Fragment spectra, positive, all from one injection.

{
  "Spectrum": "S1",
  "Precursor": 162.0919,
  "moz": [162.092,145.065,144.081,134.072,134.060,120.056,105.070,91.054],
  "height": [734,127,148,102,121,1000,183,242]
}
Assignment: C10H12NO+; most likely C10H11NO as [M+H]+. No structure assigned. Energy setting: 40.

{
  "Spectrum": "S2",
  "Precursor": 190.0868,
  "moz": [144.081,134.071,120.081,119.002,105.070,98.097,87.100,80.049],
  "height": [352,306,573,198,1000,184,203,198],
  "ann": ["C10H10N+","","C8H10N+","","C8H9+","","","C5H6N+"]
}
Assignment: C11H12NO2+; most likely C11H11NO2 as [M+H]+. No structure assigned. Energy setting: 60.

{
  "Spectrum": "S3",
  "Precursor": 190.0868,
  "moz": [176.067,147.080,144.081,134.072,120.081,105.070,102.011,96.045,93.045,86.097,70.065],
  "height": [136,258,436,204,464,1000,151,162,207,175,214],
  "ann": ["","","C10H10N+","","C8H10N+","C8H9+","","C5H6NO+","","","C4H8N+"]
}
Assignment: C11H12NO2+; most likely C11H11NO2 as [M+H]+. No structure assigned. Energy setting: 60.

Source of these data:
Species: Bacteroides uniformis
MS platform: Thermo Orbitrap Exploris 480
Strain: strain C8
Material: culture supernatant
Medium: tryptic soy broth
Run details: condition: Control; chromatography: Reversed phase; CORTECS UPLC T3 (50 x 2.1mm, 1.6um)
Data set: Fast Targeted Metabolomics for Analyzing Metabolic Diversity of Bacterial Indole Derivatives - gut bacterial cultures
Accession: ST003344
